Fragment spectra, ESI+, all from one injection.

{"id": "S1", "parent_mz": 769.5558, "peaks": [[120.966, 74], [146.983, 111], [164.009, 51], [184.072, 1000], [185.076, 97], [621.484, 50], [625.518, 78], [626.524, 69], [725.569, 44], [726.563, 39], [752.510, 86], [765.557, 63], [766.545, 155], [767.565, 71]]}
Tentatively the lipid SM 36:1;O2 (C41H83N2O6P, [M+K]+). Eluted at 950 s.
Peak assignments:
  725.569: C40H83KN2O4P+ loss of CO2

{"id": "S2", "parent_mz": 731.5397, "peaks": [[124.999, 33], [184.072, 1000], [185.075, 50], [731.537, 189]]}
Likely the lipid PC 32:2 (C40H76NO8P, [M+H]+). What was isolated is the M+1 isotope of that ion. Eluted at 957 s.

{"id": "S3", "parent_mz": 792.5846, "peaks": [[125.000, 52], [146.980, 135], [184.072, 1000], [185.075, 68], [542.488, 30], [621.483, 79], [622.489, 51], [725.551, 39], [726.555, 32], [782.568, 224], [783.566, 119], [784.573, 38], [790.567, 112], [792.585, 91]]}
Tentatively the lipid PC O-38:6 (C46H82NO7P, [M+H]+). This scan alone may not settle the call. Eluted at 959 s.
Peak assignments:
  621.483: C34H70O7P+ loss of C12H13N
  622.489: C37H69NO4P+ loss of C9H14O3
  792.585: C46H83NO7P+ precursor

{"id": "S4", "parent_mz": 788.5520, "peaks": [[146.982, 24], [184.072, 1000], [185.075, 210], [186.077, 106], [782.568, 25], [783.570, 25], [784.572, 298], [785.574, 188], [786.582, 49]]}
Tentative composition C44H80NNaO7P+. Another ion of the same compound would help confirm this. Eluted at 960 s.

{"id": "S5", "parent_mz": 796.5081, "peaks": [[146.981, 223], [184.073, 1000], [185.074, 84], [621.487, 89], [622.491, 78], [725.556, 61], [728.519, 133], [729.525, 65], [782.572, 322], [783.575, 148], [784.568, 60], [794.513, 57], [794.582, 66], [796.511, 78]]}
Tentative composition C41H76NNaO10P+. Another ion of the same compound would help confirm this. Eluted at 968 s.

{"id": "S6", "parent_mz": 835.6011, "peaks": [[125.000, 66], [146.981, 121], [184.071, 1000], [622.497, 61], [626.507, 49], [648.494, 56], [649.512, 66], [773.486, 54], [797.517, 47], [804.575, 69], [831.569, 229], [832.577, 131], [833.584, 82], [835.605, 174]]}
Tentative composition C48H85NO8P+. What was isolated is the M+1 isotope of that ion. Eluted at 974 s.

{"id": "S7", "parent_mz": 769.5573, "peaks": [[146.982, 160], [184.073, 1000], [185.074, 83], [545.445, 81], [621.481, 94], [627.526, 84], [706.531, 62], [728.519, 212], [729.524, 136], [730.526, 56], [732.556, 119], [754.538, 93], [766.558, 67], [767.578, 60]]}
Tentative composition C43H79NO8P+. Eluted at 976 s.

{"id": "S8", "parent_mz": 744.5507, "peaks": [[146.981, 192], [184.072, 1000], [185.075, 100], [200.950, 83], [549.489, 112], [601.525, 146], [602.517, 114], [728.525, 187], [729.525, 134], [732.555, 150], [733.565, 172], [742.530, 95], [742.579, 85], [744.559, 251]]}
C41H79NO8P+; most likely C41H78NO8P as [M+H]+. No structure assigned. Likely class: Glycerophospholipids. Eluted at 976 s.
Peak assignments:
  549.489: C35H65O4+ loss of C6H14NO4P
  728.525: C40H75NO8P+ loss of CH4
  744.559: C41H79NO8P+ precursor

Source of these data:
Sample origin: Homo sapiens
Mass spectrometer: maXis
Preparation in this study: Tissue sections extracted with ethyl acetate:methanol:water 2:2:1 (1 ml/g), dried, analysed by LC-MS/MS on a maXis high-resolution QTOF.
Clinical group: cystic fibrosis
Extract: ethyl acetate:methanol:water 2:2:1
Material: lung tissue
Title: Cystic Fibrosis Human lung tissue
Tags: cystic fibrosis, human tissue, lung
Accession: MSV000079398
